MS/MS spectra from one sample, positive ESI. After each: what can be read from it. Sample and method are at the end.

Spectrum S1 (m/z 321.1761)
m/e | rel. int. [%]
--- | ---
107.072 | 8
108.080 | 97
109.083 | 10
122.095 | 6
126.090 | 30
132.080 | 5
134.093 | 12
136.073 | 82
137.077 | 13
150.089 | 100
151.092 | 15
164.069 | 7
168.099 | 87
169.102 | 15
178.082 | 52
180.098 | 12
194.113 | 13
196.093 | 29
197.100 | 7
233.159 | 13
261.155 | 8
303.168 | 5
Candidate ion formulas, none certain: C12H25N4O6+ 0.22. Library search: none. Observed at 306 s.

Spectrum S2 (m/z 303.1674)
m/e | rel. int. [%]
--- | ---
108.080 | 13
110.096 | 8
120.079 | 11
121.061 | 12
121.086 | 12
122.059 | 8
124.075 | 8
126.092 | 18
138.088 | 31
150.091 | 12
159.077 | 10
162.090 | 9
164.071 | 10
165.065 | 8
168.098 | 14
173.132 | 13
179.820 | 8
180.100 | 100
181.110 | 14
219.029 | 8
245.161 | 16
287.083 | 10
Best ion formula, uncertain: C17H23N2O3+. A better scan would help confirm this. Observed at 304 s.
Fragment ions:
- 180.100 = C10H14NO2+
- 173.132 = C13H17+
- 165.065 = C8H9N2O2+
- 164.071 = C9H10NO2+
- 162.090 = C10H12NO+
- 159.077 = C6H11N2O3+
- 150.091 = C9H12NO+
- 126.092 = C7H12NO+
- 124.075 = C7H10NO+
- 122.059 = C7H8NO+
- 121.086 = C5H13O3+
- 121.061 = C3H9N2O3+
- 120.079 = C8H10N+
- 110.096 = C7H12N+
- 108.080 = C7H10N+

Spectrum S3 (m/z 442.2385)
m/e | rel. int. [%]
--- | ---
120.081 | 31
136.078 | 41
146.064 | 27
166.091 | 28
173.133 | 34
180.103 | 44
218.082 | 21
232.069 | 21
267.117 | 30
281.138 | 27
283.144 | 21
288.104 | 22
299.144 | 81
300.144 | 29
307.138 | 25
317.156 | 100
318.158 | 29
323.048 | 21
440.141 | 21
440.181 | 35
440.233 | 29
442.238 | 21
Small ions: 173.133 C13H17+, 120.081 C8H10N+. Possible markers: 120.081 (phenylalanine immonium). Formula: undetermined. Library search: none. Observed at 265 s.

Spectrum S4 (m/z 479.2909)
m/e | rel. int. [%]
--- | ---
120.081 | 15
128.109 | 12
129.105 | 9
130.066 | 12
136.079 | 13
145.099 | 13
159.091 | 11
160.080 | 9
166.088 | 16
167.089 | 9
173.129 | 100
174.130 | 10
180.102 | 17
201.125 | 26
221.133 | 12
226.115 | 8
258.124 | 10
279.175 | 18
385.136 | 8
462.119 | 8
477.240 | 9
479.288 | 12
Small ions: 159.091 C10H11N2+, 130.066 C9H8N+, 120.081 C8H10N+. Formula: undetermined. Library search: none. Observed at 264 s.

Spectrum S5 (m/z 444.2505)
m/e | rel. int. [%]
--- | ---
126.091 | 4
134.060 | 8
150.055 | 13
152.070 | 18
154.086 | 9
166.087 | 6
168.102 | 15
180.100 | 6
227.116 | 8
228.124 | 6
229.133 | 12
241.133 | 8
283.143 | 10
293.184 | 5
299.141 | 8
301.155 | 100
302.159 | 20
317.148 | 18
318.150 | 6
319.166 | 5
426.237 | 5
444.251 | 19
C24H34N3O5+; most likely C24H33N3O5 as [M+H]+. No structure assigned. Observed at 278 s.
Fragment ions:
- 444.251 = C24H34N3O5+ precursor
- 426.237 = C24H32N3O4+
- 317.148 = C17H21N2O4+
- 301.155 = C17H21N2O3+
- 299.141 = C22H19O+
- 293.184 = C16H25N2O3+
- 283.143 = C17H19N2O2+
- 241.133 = C15H17N2O+
- 229.133 = C14H17N2O+
- 228.124 = C11H18NO4+
- 227.116 = C14H15N2O+
- 180.100 = C10H14NO2+
- 168.102 = C9H14NO2+
- 166.087 = C9H12NO2+
- 154.086 = C8H12NO2+
- 152.070 = C8H10NO2+
- 150.055 = C8H8NO2+
- 134.060 = C8H8NO+
- 126.091 = C7H12NO+

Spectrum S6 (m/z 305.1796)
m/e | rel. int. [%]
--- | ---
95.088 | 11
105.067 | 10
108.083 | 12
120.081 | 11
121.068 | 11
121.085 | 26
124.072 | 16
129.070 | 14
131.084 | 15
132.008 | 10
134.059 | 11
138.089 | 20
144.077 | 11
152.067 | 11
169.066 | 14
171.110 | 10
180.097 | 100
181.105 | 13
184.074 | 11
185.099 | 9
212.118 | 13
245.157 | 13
Precursor loses C2H4O2 to 245.157. Small ions: 129.070 C10H9+, 120.081 C8H10N+. Formula: undetermined. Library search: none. Observed at 310 s.

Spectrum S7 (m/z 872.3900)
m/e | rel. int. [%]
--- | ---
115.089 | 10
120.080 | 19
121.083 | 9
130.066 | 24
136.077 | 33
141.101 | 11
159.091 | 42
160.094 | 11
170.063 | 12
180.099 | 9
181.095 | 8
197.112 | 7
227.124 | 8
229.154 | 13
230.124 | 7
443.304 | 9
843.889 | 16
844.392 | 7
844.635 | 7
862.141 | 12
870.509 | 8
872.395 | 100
Precursor loses CO to 844.392. Small ions: 159.091 C10H11N2+, 130.066 C9H8N+, 120.080 C8H10N+. Possible markers: 159.091 (tryptophan immonium), 130.066 (indole methylene), 120.080 (phenylalanine immonium). Formula: undetermined. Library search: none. Observed at 272 s.

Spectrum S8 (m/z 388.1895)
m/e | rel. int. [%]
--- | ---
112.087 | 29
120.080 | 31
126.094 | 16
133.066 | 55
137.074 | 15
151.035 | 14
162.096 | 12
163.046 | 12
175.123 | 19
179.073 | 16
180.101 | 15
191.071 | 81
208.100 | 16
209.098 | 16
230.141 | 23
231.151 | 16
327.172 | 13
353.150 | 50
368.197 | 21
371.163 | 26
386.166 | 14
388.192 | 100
Precursor loses NH3 to 371.163, H2O + NH3 to 353.150. Candidate ion formulas, none certain: C17H30N3O5S+ 0.75. The first would be C17H29N3O5S as [M+H]+. If C17H30N3O5S+: fragments: 371.163 C17H27N2O5S+, 353.150 C17H25N2O4S+, 327.172 C16H27N2O3S+, 231.151 C11H23N2OS+, 209.098 C12H17OS+, 208.100 C8H18NO3S+, 191.071 C11H11O3+, 180.101 C10H14NO2+, 179.073 C7H15O3S+, 175.123 C11H15N2+, 151.035 C3H7N2O5+, 137.074 C4H13N2OS+, 120.080 C8H10N+, 112.087 C5H10N3+. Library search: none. Observed at 271 s.

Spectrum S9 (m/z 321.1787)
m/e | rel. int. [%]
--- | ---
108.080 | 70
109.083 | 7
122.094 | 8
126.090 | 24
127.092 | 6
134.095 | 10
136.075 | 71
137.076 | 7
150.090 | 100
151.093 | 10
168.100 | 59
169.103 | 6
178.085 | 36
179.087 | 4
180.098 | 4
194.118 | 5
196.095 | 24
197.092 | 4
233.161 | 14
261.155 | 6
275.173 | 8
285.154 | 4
C17H25N2O4+; most likely C17H24N2O4 as [M+H]+. No structure assigned. Observed at 304 s.
Fragment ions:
- 275.173 = C16H23N2O2+
- 197.092 = C9H13N2O3+
- 194.118 = C11H16NO2+
- 178.085 = C10H12NO2+
- 168.100 = C9H14NO2+
- 150.090 = C9H12NO+
- 136.075 = C8H10NO+
- 126.090 = C7H12NO+
- 108.080 = C7H10N+

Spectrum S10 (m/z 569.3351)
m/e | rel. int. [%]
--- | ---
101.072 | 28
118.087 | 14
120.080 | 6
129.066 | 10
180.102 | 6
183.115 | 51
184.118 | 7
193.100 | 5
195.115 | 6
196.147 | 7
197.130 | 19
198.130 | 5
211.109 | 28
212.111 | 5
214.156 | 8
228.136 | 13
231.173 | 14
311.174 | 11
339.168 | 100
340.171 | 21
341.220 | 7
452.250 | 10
Small ions: 120.080 C8H10N+, 101.072 C4H9N2O+. Formula: undetermined. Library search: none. Observed at 267 s.

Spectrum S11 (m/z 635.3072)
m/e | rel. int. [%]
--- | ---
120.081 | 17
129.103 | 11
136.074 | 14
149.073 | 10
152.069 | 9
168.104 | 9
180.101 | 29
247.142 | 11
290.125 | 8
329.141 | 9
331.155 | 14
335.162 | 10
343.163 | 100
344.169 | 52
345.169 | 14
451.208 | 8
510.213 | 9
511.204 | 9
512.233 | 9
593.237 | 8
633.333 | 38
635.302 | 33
Best ion formula, uncertain: C34H43N4O8+. This spectrum alone may not be enough to confirm it. Observed at 291 s.
Fragment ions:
- 635.302 = C34H43N4O8+ precursor
- 511.204 = C27H31N2O8+
- 510.213 = C28H32NO8+
- 344.169 = C16H26NO7+
- 329.141 = C20H17N4O+
- 247.142 = C14H19N2O2+
- 180.101 = C10H14NO2+
- 129.103 = C6H13N2O+
- 120.081 = C8H10N+

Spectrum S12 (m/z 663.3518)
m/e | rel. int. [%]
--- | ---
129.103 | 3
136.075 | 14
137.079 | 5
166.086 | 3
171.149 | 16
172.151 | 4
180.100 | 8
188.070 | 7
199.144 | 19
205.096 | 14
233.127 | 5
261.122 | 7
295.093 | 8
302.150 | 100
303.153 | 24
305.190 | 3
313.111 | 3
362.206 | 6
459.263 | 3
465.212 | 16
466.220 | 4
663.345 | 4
[M+H]+ of C35H46N6O7; probably Tynorphin, CC(C)C(N)C(=O)NC(C(=O)NC(Cc1ccc(O)cc1)C(=O)N1CCCC1C(=O)NC(Cc1c[nH]c2ccccc12)C(=O)O)C(C)C or a near isomer. Class: Polypeptides. Observed at 282 s.
Fragment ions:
- 663.345 = C35H47N6O7+ precursor
- 362.206 = C19H28N3O4+
- 302.150 = C16H20N3O3+
- 261.122 = C14H17N2O3+
- 233.127 = C13H17N2O2+
- 205.096 = C11H13N2O2+
- 199.144 = C10H19N2O2+
- 188.070 = C11H10NO2+
- 171.149 = C9H19N2O+
- 136.075 = C8H10NO+
Possible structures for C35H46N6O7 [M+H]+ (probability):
- Tynorphin, CC(C)C(N)C(=O)NC(C(=O)NC(Cc1ccc(O)cc1)C(=O)N1CCCC1C(=O)NC(Cc1c[nH]c2ccccc12)C(=O)O)C(C)C, p=0.74
- none of these, p=0.26

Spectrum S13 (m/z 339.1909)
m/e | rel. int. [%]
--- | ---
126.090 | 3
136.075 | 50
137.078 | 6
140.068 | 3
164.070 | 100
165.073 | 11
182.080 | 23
Best ion formula, uncertain: C17H27N2O5+. Another ion of the same compound would help confirm this. Observed at 280 s.
Fragment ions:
- 182.080 = C9H12NO3+
- 164.070 = C9H10NO2+
- 136.075 = C8H10NO+

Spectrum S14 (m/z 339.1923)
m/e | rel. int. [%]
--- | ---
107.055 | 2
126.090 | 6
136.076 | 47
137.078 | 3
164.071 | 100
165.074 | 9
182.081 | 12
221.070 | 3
Best ion formula, uncertain: C17H27N2O5+. Another ion of the same compound would help confirm this. Observed at 274 s.
Fragment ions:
- 182.081 = C9H12NO3+
- 164.071 = C9H10NO2+
- 136.076 = C8H10NO+
- 126.090 = C7H12NO+

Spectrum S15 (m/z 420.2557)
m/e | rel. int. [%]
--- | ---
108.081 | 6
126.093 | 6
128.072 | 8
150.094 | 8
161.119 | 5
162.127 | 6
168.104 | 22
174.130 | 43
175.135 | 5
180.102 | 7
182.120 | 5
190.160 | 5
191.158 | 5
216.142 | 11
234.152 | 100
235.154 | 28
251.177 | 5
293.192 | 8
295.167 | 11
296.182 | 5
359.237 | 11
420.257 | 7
Small ions: 162.127 C11H16N+, 108.081 C7H10N+. Formula: undetermined. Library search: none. Observed at 298 s.

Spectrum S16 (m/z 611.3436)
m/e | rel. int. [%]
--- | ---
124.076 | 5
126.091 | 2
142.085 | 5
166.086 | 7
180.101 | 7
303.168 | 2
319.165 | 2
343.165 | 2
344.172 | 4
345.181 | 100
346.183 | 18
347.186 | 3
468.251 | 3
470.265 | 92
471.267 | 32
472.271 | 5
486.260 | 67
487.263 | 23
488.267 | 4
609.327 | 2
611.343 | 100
Best ion formula, uncertain: C33H47N4O7+. Observed at 289 s.
Fragment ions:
- 611.343 = C33H47N4O7+ precursor
- 345.181 = C19H25N2O4+
- 180.101 = C10H14NO2+
- 166.086 = C9H12NO2+
- 142.085 = C7H12NO2+
- 124.076 = C7H10NO+

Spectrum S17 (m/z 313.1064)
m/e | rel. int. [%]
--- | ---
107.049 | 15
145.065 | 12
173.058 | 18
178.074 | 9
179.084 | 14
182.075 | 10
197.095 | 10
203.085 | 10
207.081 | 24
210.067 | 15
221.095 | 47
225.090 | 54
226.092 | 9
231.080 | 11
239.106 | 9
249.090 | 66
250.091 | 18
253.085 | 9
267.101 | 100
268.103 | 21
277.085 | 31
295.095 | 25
C18H17O5+; most likely C18H16O5 as [M+H]+. No structure assigned. Observed at 284 s.
Fragment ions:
- 295.095 = C18H15O4+
- 277.085 = C18H13O3+
- 267.101 = C17H15O3+
- 253.085 = C16H13O3+
- 249.090 = C17H13O2+
- 239.106 = C16H15O2+
- 231.080 = C17H11O+
- 225.090 = C15H13O2+
- 221.095 = C16H13O+
- 207.081 = C15H11O+
- 203.085 = C16H11+
- 197.095 = C14H13O+
- 179.084 = C14H11+
- 173.058 = C11H9O2+
- 145.065 = C10H9O+
- 107.049 = C7H7O+

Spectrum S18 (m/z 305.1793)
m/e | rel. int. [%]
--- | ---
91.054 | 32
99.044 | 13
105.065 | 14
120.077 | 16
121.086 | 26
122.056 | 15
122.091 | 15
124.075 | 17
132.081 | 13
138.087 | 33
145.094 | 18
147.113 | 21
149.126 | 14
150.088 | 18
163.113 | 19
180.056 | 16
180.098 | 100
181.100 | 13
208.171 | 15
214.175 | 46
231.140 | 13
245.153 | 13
Small ions: 132.081 C9H10N+, 121.086 C5H13O3+. Formula: undetermined. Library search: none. Observed at 312 s.

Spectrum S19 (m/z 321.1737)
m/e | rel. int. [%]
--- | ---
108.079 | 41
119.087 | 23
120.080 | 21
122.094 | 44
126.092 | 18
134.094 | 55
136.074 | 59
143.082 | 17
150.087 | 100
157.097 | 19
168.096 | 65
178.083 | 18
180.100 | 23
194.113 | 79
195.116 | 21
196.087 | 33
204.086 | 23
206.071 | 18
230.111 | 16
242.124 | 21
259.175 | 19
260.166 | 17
Precursor loses C3H9NO2 to 230.111. Small ions: 120.080 C8H10N+. Possible markers: 120.080 (phenylalanine immonium). Formula: undetermined. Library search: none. Observed at 311 s.

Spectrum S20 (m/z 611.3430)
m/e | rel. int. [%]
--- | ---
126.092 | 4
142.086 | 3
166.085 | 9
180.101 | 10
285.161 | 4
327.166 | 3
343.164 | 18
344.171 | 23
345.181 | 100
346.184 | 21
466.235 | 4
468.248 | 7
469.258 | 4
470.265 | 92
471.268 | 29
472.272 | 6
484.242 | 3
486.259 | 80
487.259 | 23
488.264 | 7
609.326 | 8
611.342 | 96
Best ion formula, uncertain: C33H47N4O7+. Observed at 288 s.
Fragment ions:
- 611.342 = C33H47N4O7+ precursor
- 487.259 = C30H35N2O4+
- 468.248 = C26H34N3O5+
- 345.181 = C19H25N2O4+
- 344.171 = C16H26NO7+
- 343.164 = C19H23N2O4+
- 180.101 = C10H14NO2+
- 166.085 = C9H12NO2+
- 126.092 = C7H12NO+

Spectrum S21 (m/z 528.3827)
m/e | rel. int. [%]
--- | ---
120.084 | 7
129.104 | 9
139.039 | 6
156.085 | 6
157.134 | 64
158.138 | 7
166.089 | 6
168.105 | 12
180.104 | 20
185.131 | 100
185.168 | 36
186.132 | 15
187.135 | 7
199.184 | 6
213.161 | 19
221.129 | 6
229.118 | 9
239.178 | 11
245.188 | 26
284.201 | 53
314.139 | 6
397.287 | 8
Small ions: 157.134 C8H17N2O+. Formula: undetermined. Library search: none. Observed at 299 s.

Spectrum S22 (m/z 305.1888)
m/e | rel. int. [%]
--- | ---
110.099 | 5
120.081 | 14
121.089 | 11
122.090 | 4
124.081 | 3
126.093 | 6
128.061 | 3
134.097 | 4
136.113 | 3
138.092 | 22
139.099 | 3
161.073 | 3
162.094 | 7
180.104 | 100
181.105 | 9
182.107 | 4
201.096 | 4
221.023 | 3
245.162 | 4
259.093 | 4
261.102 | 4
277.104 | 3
Small ions: 138.092 C8H12NO+, 120.081 C8H10N+. Candidate ion formulas, none certain: C14H29N2O3S+ 0.15. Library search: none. Observed at 266 s.

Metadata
Organisms in the study include: Homo sapiens, Rattus norvegicus
Instrument: maXis
Preparation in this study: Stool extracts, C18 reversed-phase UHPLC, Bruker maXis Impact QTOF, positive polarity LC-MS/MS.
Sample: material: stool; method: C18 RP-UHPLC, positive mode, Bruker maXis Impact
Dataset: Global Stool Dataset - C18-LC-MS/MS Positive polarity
Tags: Stool
